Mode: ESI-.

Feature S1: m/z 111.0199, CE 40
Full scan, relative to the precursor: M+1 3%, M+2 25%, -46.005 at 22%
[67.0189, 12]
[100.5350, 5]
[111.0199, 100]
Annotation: The ion is C4H3N2O2-. A better scan would help confirm this. Eluted at 20.4 min.

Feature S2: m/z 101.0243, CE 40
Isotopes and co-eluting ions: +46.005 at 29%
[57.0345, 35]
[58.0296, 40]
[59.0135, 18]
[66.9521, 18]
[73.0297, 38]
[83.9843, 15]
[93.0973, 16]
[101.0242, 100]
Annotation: Likely formula C4H6O3 ([M-H]-, ion C4H5O3-). (p = 0.96). Eluted at 20.4 min.
Peak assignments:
  57.0345 C3H5O- (loss of CO2)
  59.0135 C2H3O2- (loss of C2H2O)
  73.0297 C3H5O2- (loss of CO)
  101.0242 C4H5O3- (precursor)
Chance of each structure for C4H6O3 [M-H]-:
  35% 2-Oxobutyric acid, CCC(=O)C(=O)O
  6% Methylmalonic acid semialdehyde, CC(C=O)C(=O)O
  5% Methyl pyruvate, COC(=O)C(C)=O
  4% 3-hydroxybut-2-enoic acid, CC(O)=CC(=O)O
  3% 1-hydroxybutane-2,3-dione, CC(=O)C(=O)CO (in silico)
  47% none of these

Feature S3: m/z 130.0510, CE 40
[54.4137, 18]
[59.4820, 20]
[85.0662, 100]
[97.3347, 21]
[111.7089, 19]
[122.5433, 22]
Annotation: Ion formula probably C5H8NO3-. A better scan would help confirm this. The spectrum may be mixed. Eluted at 20.4 min.

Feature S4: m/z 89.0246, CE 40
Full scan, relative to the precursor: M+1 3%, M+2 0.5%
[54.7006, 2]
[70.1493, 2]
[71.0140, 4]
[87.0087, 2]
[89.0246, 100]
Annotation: The ion is C3H5O3-. Possibly formed in the source. Eluted at 20.5 min.

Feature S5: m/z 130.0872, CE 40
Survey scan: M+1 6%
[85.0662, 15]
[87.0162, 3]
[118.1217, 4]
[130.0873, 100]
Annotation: Likely formula C6H13NO2 ([M-H]-, ion C6H12NO2-). (p = 0.85). Eluted at 20.5 min.
Peak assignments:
  85.0662 C5H9O- (loss of CH3NO)
  130.0873 C6H12NO2- (precursor)

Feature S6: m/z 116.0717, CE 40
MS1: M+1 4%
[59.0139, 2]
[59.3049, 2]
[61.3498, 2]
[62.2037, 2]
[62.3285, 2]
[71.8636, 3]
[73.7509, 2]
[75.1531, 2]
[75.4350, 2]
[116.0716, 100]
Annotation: The ion is C5H10NO2-. A better scan would help confirm this. Eluted at 20.5 min.

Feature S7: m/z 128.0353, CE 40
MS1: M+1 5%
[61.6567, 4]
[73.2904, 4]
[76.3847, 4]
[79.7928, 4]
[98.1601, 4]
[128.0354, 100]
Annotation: The ion is C5H6NO3-. A better scan would help confirm this. Eluted at 20.5 min.

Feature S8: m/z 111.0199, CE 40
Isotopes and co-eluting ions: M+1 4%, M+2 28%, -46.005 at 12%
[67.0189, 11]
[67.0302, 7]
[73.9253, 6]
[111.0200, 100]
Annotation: The ion is C4H3N2O2-. Eluted at 20.6 min.

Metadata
Source: Mus musculus
MS platform: Thermo Q Exactive Orbitrap
This injection: extract: 80% methanol; material: T cells; chromatography: HILIC; XBridge Amide (100 x 4.6mm,3.5um)
Accession: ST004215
